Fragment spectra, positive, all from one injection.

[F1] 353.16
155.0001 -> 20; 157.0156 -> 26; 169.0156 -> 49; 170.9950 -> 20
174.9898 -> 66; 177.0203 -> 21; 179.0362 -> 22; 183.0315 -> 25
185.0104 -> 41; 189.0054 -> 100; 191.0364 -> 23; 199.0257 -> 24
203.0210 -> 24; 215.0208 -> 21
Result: Likely metal adduct ion. Confidence 0.55. Observed at 337 s.

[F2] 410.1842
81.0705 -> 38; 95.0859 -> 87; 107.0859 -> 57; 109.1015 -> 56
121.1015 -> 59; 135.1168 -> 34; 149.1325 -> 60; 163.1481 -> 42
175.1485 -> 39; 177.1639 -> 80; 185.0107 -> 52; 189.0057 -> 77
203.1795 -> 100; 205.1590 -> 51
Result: Fragments with one fitting formula: 163.1481 C12H19+, 149.1325 C11H17+, 135.1168 C10H15+, 109.1015 C8H13+, 107.0859 C8H11+, 95.0859 C7H11+, 81.0705 C6H9+. No confident formula. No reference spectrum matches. Observed at 347 s.

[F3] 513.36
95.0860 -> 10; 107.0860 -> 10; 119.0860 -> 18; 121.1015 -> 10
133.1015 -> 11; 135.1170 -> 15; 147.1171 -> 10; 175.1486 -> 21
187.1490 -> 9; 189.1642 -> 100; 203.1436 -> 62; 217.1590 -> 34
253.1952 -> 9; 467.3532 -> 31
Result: Fragments with one fitting formula: 147.1171 C11H15+, 135.1170 C10H15+, 133.1015 C10H13+, 119.0860 C9H11+, 107.0860 C8H11+, 95.0860 C7H11+. No confident formula. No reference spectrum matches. Observed at 341 s.

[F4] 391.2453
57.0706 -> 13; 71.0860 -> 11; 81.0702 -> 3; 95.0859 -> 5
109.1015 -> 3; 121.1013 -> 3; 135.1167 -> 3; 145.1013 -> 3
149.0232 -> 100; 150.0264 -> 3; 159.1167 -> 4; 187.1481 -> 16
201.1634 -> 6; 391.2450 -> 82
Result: Fragments with one fitting formula: 95.0859 C7H11+, 71.0860 C5H11+, 57.0706 C4H9+. No confident formula. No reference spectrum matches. Observed at 335 s.

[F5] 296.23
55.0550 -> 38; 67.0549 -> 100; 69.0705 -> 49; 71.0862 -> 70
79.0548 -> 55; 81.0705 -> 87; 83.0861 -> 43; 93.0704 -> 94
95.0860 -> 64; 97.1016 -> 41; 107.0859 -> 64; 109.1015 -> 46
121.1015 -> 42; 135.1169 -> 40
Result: The ion is C18H31O3+. The selected precursor is its M+1 isotope peak. Confidence 0.98. Observed at 349 s.

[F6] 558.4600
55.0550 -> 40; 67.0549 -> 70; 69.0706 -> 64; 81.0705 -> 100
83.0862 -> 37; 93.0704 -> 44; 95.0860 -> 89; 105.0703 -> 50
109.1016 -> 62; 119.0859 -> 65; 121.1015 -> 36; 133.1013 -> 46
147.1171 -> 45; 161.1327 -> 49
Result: Tentative composition C36H61O4+. The selected precursor is its M+1 isotope peak. Confidence 0.89. Observed at 338 s.

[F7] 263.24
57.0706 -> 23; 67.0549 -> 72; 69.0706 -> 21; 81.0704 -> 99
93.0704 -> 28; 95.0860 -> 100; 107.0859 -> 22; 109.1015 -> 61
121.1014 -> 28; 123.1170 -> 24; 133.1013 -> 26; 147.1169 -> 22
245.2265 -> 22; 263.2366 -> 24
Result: Fragments with one fitting formula: 57.0706 C4H9+. No confident formula. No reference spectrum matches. Observed at 344 s.

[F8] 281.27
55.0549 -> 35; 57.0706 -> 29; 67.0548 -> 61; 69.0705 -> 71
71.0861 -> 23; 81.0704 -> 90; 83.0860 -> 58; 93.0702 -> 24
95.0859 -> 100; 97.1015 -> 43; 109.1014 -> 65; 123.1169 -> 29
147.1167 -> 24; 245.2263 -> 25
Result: Fragments with one fitting formula: 81.0704 C6H9+, 71.0861 C5H11+, 69.0705 C5H9+, 67.0548 C5H7+, 57.0706 C4H9+, 55.0549 C4H7+. No confident formula. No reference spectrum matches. Observed at 330 s.

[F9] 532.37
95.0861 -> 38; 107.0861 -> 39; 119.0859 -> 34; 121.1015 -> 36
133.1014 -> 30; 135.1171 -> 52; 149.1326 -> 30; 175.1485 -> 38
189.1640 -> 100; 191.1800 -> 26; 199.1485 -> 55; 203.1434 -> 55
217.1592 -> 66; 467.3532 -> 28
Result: Likely formula C32H50O6 ([M+H]+, ion C32H51O6+). The selected precursor is its M+1 isotope peak. Confidence 0.74. Observed at 341 s.

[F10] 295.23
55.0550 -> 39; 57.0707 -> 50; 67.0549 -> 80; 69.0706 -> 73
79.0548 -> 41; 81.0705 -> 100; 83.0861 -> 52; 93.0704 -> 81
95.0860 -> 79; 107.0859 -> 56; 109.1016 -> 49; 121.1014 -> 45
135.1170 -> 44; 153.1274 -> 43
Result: Fragments with one fitting formula: 95.0860 C7H11+, 93.0704 C7H9+, 83.0861 C6H11+, 81.0705 C6H9+, 79.0548 C6H7+, 69.0706 C5H9+, 67.0549 C5H7+. No confident formula. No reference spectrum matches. Observed at 344 s.

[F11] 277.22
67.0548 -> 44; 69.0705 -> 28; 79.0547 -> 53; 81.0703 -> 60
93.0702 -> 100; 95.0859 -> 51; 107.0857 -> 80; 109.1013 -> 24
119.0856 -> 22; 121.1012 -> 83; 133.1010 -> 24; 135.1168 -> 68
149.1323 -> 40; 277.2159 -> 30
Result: Fragments with one fitting formula: 69.0705 C5H9+, 67.0548 C5H7+. No confident formula. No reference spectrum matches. Observed at 335 s.

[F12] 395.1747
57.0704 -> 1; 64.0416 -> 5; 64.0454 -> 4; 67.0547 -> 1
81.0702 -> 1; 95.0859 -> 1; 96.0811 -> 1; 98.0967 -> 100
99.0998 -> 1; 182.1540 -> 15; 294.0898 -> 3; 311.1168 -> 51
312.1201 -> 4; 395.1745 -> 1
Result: Fragments with one fitting formula: 98.0967 C6H12N+. No confident formula. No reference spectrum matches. Observed at 332 s.

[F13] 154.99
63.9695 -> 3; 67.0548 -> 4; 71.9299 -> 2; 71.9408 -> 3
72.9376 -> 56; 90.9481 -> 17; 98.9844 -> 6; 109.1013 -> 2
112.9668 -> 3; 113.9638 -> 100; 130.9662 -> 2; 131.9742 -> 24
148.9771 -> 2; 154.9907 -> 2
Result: Likely inorganic or metal-containing ion. Confidence 0.80. Observed at 330 s.

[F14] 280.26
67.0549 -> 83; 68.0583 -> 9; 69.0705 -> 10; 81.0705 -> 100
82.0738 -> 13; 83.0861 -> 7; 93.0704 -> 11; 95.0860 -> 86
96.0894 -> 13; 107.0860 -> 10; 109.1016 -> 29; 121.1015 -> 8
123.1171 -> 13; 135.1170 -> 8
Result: Fragments with one fitting formula: 69.0705 C5H9+, 67.0549 C5H7+. No confident formula. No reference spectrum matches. Observed at 344 s.

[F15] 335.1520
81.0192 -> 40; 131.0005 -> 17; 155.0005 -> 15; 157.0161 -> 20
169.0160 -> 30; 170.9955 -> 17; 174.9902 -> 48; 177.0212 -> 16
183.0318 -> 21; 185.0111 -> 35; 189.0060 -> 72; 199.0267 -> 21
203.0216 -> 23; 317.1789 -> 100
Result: Likely nickel adduct ion: NiC16H27N3O+. Confidence 0.84. Observed at 339 s.

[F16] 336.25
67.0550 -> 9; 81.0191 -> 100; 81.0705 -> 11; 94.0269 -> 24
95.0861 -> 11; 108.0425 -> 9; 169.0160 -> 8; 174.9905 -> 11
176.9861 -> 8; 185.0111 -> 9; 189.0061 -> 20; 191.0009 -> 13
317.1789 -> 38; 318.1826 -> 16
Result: Fragments with one fitting formula: 95.0861 C7H11+, 81.0705 C6H9+, 67.0550 C5H7+. No confident formula. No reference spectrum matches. Observed at 339 s.

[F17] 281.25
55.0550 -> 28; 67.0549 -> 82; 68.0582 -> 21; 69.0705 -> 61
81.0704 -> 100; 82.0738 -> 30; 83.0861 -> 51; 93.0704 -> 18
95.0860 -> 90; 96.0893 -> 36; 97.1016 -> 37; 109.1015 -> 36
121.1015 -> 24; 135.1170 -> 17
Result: Fragments with one fitting formula: 93.0704 C7H9+, 83.0861 C6H11+, 81.0704 C6H9+, 69.0705 C5H9+, 67.0549 C5H7+, 55.0550 C4H7+. No confident formula. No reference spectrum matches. Observed at 349 s.

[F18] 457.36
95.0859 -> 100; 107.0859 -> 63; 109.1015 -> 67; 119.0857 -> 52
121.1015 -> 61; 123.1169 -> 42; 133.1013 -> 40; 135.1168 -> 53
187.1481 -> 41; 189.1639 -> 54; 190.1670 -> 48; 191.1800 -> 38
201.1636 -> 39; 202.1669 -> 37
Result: Fragments with one fitting formula: 135.1168 C10H15+, 133.1013 C10H13+, 123.1169 C9H15+, 119.0857 C9H11+, 109.1015 C8H13+, 107.0859 C8H11+, 95.0859 C7H11+. No confident formula. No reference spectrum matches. Observed at 334 s.

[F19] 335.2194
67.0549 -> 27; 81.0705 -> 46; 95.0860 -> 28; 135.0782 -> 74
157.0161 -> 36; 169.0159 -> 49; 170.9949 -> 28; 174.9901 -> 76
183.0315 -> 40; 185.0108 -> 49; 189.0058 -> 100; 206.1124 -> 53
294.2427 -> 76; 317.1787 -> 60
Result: Fragments with one fitting formula: 95.0860 C7H11+, 81.0705 C6H9+, 67.0549 C5H7+. No confident formula. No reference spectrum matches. Observed at 345 s.

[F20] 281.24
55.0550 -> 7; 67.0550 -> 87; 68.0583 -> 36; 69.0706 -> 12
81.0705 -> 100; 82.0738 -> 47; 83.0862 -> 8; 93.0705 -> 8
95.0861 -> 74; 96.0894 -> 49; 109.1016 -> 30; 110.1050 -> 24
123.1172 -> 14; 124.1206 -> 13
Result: Fragments with one fitting formula: 81.0705 C6H9+, 69.0706 C5H9+, 67.0550 C5H7+. No confident formula. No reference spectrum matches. Observed at 338 s.

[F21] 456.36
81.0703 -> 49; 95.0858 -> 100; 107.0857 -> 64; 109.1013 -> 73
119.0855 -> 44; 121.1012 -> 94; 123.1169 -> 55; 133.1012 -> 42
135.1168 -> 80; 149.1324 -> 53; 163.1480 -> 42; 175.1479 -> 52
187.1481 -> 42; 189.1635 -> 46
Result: Fragments with one fitting formula: 163.1480 C12H19+, 149.1324 C11H17+, 135.1168 C10H15+, 133.1012 C10H13+, 123.1169 C9H15+, 119.0855 C9H11+, 109.1013 C8H13+, 107.0857 C8H11+, 95.0858 C7H11+, 81.0703 C6H9+. No confident formula. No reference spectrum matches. Observed at 337 s.

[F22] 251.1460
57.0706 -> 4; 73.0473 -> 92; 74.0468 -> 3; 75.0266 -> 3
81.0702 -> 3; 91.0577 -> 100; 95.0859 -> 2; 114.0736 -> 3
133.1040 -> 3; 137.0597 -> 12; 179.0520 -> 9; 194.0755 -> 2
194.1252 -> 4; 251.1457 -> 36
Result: Likely metal adduct ion. Confidence 0.86. Observed at 337 s.

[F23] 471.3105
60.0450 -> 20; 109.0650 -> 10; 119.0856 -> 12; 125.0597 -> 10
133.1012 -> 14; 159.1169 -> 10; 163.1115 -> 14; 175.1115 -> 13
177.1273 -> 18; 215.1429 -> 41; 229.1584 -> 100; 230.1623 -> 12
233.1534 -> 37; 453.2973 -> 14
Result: Fragments with one fitting formula: 159.1169 C12H15+, 133.1012 C10H13+, 125.0597 C7H9O2+, 119.0856 C9H11+, 109.0650 C7H9O+, 60.0450 C2H6NO+. No confident formula. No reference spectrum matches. Observed at 330 s.

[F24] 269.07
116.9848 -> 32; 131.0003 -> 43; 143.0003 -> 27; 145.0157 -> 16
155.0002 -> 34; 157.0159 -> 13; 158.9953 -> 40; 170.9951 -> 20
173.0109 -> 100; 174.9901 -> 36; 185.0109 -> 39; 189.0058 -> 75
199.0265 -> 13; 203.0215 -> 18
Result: Likely metal adduct ion. Confidence 0.51. Observed at 345 s.

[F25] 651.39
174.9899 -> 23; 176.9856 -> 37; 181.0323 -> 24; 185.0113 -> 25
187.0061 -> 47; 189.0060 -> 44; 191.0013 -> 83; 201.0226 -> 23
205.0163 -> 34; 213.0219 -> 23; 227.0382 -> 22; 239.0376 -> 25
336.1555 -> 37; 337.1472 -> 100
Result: No confident formula. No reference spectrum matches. Observed at 338 s.

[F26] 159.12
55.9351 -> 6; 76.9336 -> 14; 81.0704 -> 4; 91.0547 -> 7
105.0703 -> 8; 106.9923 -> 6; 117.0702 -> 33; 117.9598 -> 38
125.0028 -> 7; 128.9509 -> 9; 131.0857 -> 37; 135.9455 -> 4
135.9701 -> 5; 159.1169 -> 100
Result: No confident formula. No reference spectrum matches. Observed at 346 s.

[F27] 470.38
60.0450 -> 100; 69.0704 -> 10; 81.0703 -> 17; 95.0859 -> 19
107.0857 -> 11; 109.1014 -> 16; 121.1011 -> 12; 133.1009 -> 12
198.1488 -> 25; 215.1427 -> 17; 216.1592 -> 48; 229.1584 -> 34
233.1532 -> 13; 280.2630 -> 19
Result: Fragments with one fitting formula: 133.1009 C10H13+, 109.1014 C8H13+, 107.0857 C8H11+, 95.0859 C7H11+, 81.0703 C6H9+, 69.0704 C5H9+, 60.0450 C2H6NO+. No confident formula. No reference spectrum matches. Observed at 331 s.

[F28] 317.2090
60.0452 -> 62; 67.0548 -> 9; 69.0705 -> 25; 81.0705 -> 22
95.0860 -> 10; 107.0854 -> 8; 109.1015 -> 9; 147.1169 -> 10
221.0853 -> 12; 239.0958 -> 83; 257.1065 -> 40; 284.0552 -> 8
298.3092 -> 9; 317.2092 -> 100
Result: Fragments with one fitting formula: 147.1169 C11H15+, 109.1015 C8H13+, 107.0854 C8H11+, 95.0860 C7H11+, 81.0705 C6H9+, 69.0705 C5H9+, 67.0548 C5H7+. No confident formula. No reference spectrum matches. Observed at 346 s.

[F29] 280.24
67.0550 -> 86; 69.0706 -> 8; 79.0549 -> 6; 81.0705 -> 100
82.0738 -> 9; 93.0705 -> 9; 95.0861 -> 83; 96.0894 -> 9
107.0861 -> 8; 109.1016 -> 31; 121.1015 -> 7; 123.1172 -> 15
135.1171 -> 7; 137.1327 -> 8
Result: Fragments with one fitting formula: 137.1327 C10H17+, 135.1171 C10H15+, 123.1172 C9H15+, 109.1016 C8H13+, 107.0861 C8H11+, 95.0861 C7H11+, 93.0705 C7H9+, 81.0705 C6H9+, 79.0549 C6H7+, 69.0706 C5H9+, 67.0550 C5H7+. No confident formula. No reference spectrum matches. Observed at 341 s.

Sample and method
Organism or sample type: Euphorbiaceae
Mass spectrometer: Q-Exactive Plus
Preparation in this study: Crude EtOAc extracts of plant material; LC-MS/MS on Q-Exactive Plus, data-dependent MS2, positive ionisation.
Material: plant crude extract
Method: Q-Exactive Plus, ddMS2, positive mode
Setting: New Caledonia
Extract: ethyl acetate
Dataset: New Caledonian Euphorbiaceae part2
